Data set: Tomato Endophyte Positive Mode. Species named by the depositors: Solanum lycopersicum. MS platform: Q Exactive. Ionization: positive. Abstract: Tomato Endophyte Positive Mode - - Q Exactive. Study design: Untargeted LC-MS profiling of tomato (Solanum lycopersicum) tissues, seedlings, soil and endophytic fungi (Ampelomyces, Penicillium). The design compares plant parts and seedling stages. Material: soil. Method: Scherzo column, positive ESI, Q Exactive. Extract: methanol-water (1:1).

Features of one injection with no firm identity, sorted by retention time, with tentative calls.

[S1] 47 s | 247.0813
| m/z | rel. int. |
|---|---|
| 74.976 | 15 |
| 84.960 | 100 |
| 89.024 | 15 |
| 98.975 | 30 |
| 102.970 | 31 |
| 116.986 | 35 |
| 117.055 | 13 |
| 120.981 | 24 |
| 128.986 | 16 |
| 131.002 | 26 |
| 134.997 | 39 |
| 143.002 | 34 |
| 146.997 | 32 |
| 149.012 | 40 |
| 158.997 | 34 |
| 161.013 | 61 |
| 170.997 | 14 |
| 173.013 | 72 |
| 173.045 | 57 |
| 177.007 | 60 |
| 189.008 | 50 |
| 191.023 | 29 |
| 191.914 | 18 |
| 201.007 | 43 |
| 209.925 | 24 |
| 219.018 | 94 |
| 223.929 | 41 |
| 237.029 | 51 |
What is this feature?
Ion formula C10H15O7+; adduct and structure open. This scan alone may not settle the call. Much of the strong signal is not assigned to this ion.

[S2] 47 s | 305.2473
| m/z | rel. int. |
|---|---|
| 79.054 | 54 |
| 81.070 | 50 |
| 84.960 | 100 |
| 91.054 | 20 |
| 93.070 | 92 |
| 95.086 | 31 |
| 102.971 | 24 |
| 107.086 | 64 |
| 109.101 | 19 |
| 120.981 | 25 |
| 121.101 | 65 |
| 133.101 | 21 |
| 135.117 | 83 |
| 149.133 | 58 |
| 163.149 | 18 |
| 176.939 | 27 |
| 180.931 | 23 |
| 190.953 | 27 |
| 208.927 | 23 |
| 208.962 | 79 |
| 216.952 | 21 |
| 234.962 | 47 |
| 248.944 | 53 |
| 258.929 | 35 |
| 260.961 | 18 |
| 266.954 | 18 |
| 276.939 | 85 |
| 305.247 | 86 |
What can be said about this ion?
Ion formula C20H33O2+; adduct and structure open.

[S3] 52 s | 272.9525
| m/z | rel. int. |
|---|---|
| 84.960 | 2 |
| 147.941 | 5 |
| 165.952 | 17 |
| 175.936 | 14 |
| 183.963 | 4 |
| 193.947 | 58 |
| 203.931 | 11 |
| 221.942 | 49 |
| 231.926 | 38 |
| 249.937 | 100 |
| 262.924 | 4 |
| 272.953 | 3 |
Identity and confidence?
Reads as inorganic or metal-containing ion.

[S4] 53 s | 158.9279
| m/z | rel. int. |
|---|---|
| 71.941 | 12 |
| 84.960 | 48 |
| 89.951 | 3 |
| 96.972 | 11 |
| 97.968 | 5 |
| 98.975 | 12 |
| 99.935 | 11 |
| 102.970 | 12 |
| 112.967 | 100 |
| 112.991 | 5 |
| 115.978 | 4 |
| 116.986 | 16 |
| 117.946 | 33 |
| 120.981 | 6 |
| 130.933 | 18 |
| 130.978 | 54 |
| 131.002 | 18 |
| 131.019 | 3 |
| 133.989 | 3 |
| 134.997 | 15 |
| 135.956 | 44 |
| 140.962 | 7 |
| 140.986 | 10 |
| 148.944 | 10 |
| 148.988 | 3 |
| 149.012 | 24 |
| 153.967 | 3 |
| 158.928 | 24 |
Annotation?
Reads as inorganic or metal-containing ion.

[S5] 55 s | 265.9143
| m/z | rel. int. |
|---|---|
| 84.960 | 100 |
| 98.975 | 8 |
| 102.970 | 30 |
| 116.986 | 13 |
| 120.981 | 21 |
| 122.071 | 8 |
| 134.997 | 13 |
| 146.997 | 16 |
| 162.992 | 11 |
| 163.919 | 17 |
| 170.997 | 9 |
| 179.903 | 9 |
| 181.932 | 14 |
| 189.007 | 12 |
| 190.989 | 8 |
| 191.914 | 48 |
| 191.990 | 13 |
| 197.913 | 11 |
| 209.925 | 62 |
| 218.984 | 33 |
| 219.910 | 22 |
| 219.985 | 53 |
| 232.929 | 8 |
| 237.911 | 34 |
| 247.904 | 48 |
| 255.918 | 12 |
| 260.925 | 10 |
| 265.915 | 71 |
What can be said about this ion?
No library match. Formula: undetermined. Losses from the precursor: H2O to 247.904, CH2O2 to 219.910, C2H2O3 to 191.914.

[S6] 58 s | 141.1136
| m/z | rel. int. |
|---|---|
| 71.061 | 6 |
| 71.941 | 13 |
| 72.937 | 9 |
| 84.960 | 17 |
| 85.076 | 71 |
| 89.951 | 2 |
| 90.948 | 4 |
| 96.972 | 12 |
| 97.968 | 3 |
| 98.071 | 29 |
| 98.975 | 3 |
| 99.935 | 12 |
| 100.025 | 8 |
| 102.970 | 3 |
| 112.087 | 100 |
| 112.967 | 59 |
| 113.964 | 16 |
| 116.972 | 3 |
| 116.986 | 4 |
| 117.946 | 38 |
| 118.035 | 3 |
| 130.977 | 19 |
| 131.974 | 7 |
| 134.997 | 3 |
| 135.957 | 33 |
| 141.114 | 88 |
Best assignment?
[M+H]+ of C6H12N4; a weak lead is 1,3,5,7-tetrazatricyclo[5.1.1.13,5]decane, C1N2CN1CN1CN(C1)C2 or something close to it.

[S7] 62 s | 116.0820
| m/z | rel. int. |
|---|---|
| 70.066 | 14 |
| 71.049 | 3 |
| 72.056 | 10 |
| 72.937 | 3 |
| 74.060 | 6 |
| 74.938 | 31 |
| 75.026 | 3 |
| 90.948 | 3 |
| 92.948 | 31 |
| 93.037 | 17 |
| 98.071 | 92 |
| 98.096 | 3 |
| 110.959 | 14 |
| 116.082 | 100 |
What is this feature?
Likely formula C4H9N3O ([M+H]+, ion C4H10N3O+).

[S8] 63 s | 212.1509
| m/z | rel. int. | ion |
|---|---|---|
| 71.061 | 16 | C3H7N2+ loss of C6H11N3O |
| 84.960 | 25 |  |
| 85.076 | 80 | C4H9N2+ loss of C5H9N3O |
| 99.055 | 24 | C4H7N2O+ loss of C5H11N3 |
| 100.025 | 42 |  |
| 111.044 | 14 |  |
| 112.087 | 93 | C5H10N3+ loss of C4H8N2O |
| 113.964 | 16 |  |
| 115.024 | 7 |  |
| 118.035 | 21 |  |
| 124.076 | 13 | C7H10NO+ loss of C2H8N4 |
| 131.975 | 8 |  |
| 140.082 | 54 | C6H10N3O+ loss of C3H8N2 |
| 142.098 | 63 | C6H12N3O+ loss of C3H6N2 |
| 143.019 | 8 |  |
| 145.035 | 27 |  |
| 152.071 | 9 |  |
| 158.997 | 55 |  |
| 161.013 | 18 |  |
| 163.046 | 8 |  |
| 166.087 | 19 |  |
| 168.051 | 20 |  |
| 169.109 | 100 | C7H13N4O+ loss of C2H5N |
| 177.007 | 16 |  |
| 183.124 | 8 | C8H15N4O+ loss of CH3N |
| 186.992 | 57 |  |
| 205.002 | 47 |  |
| 212.151 | 46 | precursor |
Which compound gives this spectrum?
Likely formula C9H17N5O ([M+H]+, ion C9H18N5O+).
Chance of each structure for C9H17N5O [M+H]+: Atraton, CCNc1nc(NC(C)C)nc(OC)n1: 0.10 | none of these: 0.90

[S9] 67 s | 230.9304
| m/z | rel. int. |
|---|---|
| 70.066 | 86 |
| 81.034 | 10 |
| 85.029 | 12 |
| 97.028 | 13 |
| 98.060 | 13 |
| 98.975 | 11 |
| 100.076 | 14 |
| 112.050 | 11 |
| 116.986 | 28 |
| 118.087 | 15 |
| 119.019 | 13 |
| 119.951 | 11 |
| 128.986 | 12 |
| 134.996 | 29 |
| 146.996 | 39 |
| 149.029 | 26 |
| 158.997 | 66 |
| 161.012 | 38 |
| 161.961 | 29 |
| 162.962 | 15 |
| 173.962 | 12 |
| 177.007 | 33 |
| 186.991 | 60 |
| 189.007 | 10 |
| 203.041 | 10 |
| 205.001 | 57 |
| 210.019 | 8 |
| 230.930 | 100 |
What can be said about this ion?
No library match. Formula: undetermined.

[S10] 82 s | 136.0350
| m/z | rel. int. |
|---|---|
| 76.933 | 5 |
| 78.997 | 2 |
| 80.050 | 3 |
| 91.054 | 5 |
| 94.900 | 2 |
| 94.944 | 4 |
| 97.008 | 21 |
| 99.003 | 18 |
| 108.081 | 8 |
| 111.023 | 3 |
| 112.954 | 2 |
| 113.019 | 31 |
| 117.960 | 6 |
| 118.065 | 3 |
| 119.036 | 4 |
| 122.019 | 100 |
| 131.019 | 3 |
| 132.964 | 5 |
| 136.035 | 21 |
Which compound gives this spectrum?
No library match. Formula: undetermined. Fragments with one fitting formula: 91.054 C7H7+.

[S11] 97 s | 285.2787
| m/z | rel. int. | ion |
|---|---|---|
| 71.086 | 34 | C5H11+ |
| 81.070 | 14 | C6H9+ |
| 83.086 | 13 | C6H11+ |
| 85.101 | 16 | C6H13+ |
| 89.060 | 27 |  |
| 91.919 | 3 |  |
| 95.086 | 17 | C7H11+ loss of C11H26O2 |
| 96.062 | 3 |  |
| 97.065 | 3 |  |
| 97.101 | 4 | C7H13+ loss of C11H24O2 |
| 101.060 | 3 |  |
| 103.076 | 25 | C5H11O2+ loss of C13H26 |
| 109.102 | 5 | C8H13+ loss of C10H24O2 |
| 117.091 | 7 | C6H13O2+ loss of C12H24 |
| 121.101 | 3 |  |
| 136.062 | 4 |  |
| 136.840 | 3 |  |
| 164.921 | 6 |  |
| 223.011 | 4 |  |
| 257.248 | 100 | C16H33O2+ loss of C2H4 |
| 274.907 | 5 |  |
| 275.258 | 4 |  |
| 285.276 | 6 | precursor |
Annotation?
Likely ethyl hexadecanoate, CCCCCCCCCCCCCCCC(=O)OCC or a close isomer (C18H36O2, [M+H]+).
Chance of each structure for C18H36O2 [M+H]+: ethyl hexadecanoate, CCCCCCCCCCCCCCCC(=O)OCC: 0.72 | none of these: 0.28

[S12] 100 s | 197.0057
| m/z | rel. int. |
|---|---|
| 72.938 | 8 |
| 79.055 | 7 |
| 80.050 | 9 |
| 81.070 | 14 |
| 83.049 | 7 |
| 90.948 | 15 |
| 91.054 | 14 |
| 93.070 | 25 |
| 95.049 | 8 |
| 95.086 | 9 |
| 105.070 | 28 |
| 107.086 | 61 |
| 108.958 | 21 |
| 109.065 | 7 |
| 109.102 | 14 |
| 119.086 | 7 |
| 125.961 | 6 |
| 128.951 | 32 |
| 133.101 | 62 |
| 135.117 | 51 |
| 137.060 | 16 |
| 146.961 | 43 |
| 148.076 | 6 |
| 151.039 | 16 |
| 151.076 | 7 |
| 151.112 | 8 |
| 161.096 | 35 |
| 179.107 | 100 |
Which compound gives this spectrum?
Tentative composition C6H6NaO6+. Much of the strong signal is not assigned to this ion.

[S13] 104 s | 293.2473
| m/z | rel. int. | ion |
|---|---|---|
| 79.055 | 12 | C6H7+ |
| 81.070 | 100 | C6H9+ |
| 83.086 | 5 | C6H11+ |
| 91.054 | 14 | C7H7+ |
| 93.070 | 17 | C7H9+ |
| 95.086 | 82 | C7H11+ loss of C12H22O2 |
| 98.975 | 6 |  |
| 107.085 | 13 | C8H11+ loss of C11H22O2 |
| 109.101 | 46 | C8H13+ loss of C11H20O2 |
| 116.986 | 12 |  |
| 119.086 | 6 | C9H11+ loss of C10H22O2 |
| 121.102 | 13 | C9H13+ loss of C10H20O2 |
| 123.081 | 5 | C8H11O+ loss of C11H22O |
| 123.117 | 34 | C9H15+ loss of C10H18O2 |
| 133.102 | 8 | C10H13+ loss of C9H20O2 |
| 134.997 | 5 |  |
| 137.132 | 14 | C10H17+ loss of C9H16O2 |
| 145.102 | 7 | C11H13+ loss of C8H20O2 |
| 147.117 | 7 | C11H15+ loss of C8H18O2 |
| 158.997 | 7 |  |
| 161.013 | 6 |  |
| 170.997 | 6 |  |
| 201.007 | 5 |  |
| 243.211 | 7 | C18H27+ loss of CH6O2 |
| 261.222 | 13 | C18H29O+ loss of CH4O |
| 265.059 | 39 |  |
| 283.072 | 6 |  |
| 293.248 | 29 | precursor |
Annotation?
Tentatively the lipid FA 18:3 methyl ester (C19H32O2, [M+H]+).

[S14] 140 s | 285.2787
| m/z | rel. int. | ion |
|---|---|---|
| 71.086 | 32 | C5H11+ |
| 75.045 | 4 | C3H7O2+ |
| 81.070 | 7 | C6H9+ |
| 83.086 | 7 | C6H11+ |
| 85.101 | 24 | C6H13+ |
| 89.060 | 35 |  |
| 95.086 | 5 | C7H11+ loss of C11H26O2 |
| 97.065 | 5 | C6H9O+ loss of C12H28O |
| 97.101 | 8 | C7H13+ loss of C11H24O2 |
| 103.075 | 34 | C5H11O2+ loss of C13H26 |
| 106.055 | 4 |  |
| 117.091 | 7 | C6H13O2+ loss of C12H24 |
| 159.139 | 5 | C9H19O2+ loss of C9H18 |
| 164.921 | 18 |  |
| 174.849 | 5 |  |
| 218.793 | 5 |  |
| 246.913 | 6 |  |
| 257.248 | 100 | C16H33O2+ loss of C2H4 |
| 274.905 | 15 |  |
| 275.258 | 6 |  |
| 285.279 | 10 | precursor |
Annotation?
Likely ethyl hexadecanoate, CCCCCCCCCCCCCCCC(=O)OCC or a close isomer (C18H36O2, [M+H]+).
Chance of each structure for C18H36O2 [M+H]+: ethyl hexadecanoate, CCCCCCCCCCCCCCCC(=O)OCC: 0.72 | none of these: 0.28

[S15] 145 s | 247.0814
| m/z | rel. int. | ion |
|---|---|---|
| 71.013 | 28 | C3H3O2+ loss of C7H12O5 |
| 73.029 | 14 | C3H5O2+ loss of C7H10O5 |
| 75.008 | 5 | C2H3O3+ loss of C8H12O4 |
| 84.960 | 6 |  |
| 89.023 | 27 | C3H5O3+ loss of C7H10O4 |
| 89.060 | 6 | C4H9O2+ loss of C6H6O5 |
| 101.060 | 11 | C5H9O2+ loss of C5H6O5 |
| 103.039 | 4 | C4H7O3+ loss of C6H8O4 |
| 117.018 | 14 | C4H5O4+ loss of C6H10O3 |
| 117.055 | 21 | C5H9O3+ loss of C5H6O4 |
| 129.018 | 3 |  |
| 134.997 | 4 |  |
| 145.014 | 24 | C5H5O5+ loss of C5H10O2 |
| 145.050 | 15 | C6H9O4+ loss of C4H6O3 |
| 149.013 | 7 |  |
| 161.012 | 5 |  |
| 167.022 | 3 |  |
| 173.014 | 4 |  |
| 173.045 | 100 | C7H9O5+ loss of C3H6O2 |
| 174.052 | 4 |  |
| 177.008 | 7 |  |
| 189.008 | 4 |  |
| 201.009 | 4 |  |
| 201.040 | 10 | C8H9O6+ loss of C2H6O |
| 219.018 | 13 |  |
| 237.029 | 6 |  |
| 237.911 | 4 |  |
| 247.081 | 11 | precursor |
Which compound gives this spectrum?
Likely formula C10H14O7 ([M+H]+, ion C10H15O7+).
Chance of each structure for C10H14O7 [M+H]+: diethyl 5-oxo-1,4-dioxane-2,3-dicarboxylate, CCOC(=O)C1OCC(=O)OC1C(=O)OCC: 0.14 | none of these: 0.86

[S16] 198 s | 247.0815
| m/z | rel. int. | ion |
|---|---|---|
| 71.013 | 26 | C3H3O2+ loss of C7H12O5 |
| 73.029 | 6 | C3H5O2+ loss of C7H10O5 |
| 75.008 | 6 | C2H3O3+ loss of C8H12O4 |
| 85.065 | 3 |  |
| 89.024 | 31 | C3H5O3+ loss of C7H10O4 |
| 89.060 | 12 | C4H9O2+ loss of C6H6O5 |
| 98.976 | 6 |  |
| 100.086 | 3 |  |
| 117.019 | 17 | C4H5O4+ loss of C6H10O3 |
| 117.055 | 8 | C5H9O3+ loss of C5H6O4 |
| 128.986 | 6 |  |
| 129.019 | 7 | C5H5O4+ loss of C5H10O3 |
| 131.002 | 4 |  |
| 137.983 | 3 |  |
| 143.002 | 4 |  |
| 145.014 | 18 | C5H5O5+ loss of C5H10O2 |
| 145.050 | 13 | C6H9O4+ loss of C4H6O3 |
| 149.012 | 15 |  |
| 157.050 | 3 |  |
| 161.013 | 4 |  |
| 173.012 | 7 |  |
| 173.045 | 100 | C7H9O5+ loss of C3H6O2 |
| 177.007 | 6 |  |
| 196.206 | 3 |  |
| 201.039 | 11 | C8H9O6+ loss of C2H6O |
| 219.018 | 7 |  |
| 237.029 | 5 |  |
| 247.080 | 16 | precursor |
Identity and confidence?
Likely formula C10H14O7 ([M+H]+, ion C10H15O7+).
Chance of each structure for C10H14O7 [M+H]+: diethyl 5-oxo-1,4-dioxane-2,3-dicarboxylate, CCOC(=O)C1OCC(=O)OC1C(=O)OCC: 0.14 | none of these: 0.86

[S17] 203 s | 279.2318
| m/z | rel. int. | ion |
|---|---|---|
| 79.055 | 5 | C6H7+ |
| 81.070 | 100 | C6H9+ loss of C12H22O2 |
| 83.086 | 2 |  |
| 93.070 | 11 | C7H9+ loss of C11H22O2 |
| 95.086 | 82 | C7H11+ loss of C11H20O2 |
| 107.086 | 4 | C8H11+ loss of C10H20O2 |
| 109.101 | 56 | C8H13+ loss of C10H18O2 |
| 119.086 | 4 | C9H11+ loss of C9H20O2 |
| 121.102 | 4 | C9H13+ loss of C9H18O2 |
| 123.117 | 32 | C9H15+ loss of C9H16O2 |
| 133.102 | 8 | C10H13+ loss of C8H18O2 |
| 135.117 | 4 | C10H15+ loss of C8H16O2 |
| 136.853 | 2 |  |
| 137.133 | 12 | C10H17+ loss of C8H14O2 |
| 147.117 | 2 |  |
| 149.013 | 3 |  |
| 149.024 | 22 |  |
| 149.133 | 2 |  |
| 173.132 | 3 |  |
| 187.149 | 3 |  |
| 219.058 | 35 |  |
| 246.089 | 2 |  |
| 261.223 | 5 | C18H29O+ loss of H2O |
| 279.232 | 46 | precursor |
Best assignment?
Ion formula C18H31O2+; adduct and structure open.

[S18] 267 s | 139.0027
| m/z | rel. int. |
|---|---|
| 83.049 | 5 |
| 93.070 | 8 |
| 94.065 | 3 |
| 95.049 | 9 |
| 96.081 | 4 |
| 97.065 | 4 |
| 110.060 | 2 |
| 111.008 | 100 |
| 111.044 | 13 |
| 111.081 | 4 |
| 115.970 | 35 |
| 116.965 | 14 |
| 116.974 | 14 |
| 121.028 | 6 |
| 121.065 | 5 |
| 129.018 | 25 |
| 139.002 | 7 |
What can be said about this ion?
Ion formula C6H3O4+; adduct and structure open.

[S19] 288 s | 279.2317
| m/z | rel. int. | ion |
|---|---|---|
| 76.915 | 2 |  |
| 79.055 | 10 | C6H7+ |
| 81.070 | 100 | C6H9+ loss of C12H22O2 |
| 83.086 | 2 |  |
| 93.070 | 5 | C7H9+ loss of C11H22O2 |
| 95.086 | 56 | C7H11+ loss of C11H20O2 |
| 97.101 | 4 |  |
| 105.070 | 3 |  |
| 107.086 | 4 |  |
| 109.101 | 44 | C8H13+ loss of C10H18O2 |
| 119.085 | 3 |  |
| 121.102 | 4 | C9H13+ loss of C9H18O2 |
| 123.117 | 24 | C9H15+ loss of C9H16O2 |
| 123.935 | 2 |  |
| 131.086 | 2 |  |
| 132.862 | 2 |  |
| 135.117 | 3 |  |
| 137.133 | 10 | C10H17+ loss of C8H14O2 |
| 140.167 | 2 |  |
| 147.117 | 3 |  |
| 149.023 | 26 |  |
| 161.132 | 2 |  |
| 181.121 | 3 |  |
| 195.140 | 2 |  |
| 219.057 | 48 |  |
| 279.232 | 37 | precursor |
Identity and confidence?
Ion formula C18H31O2+; adduct and structure open.
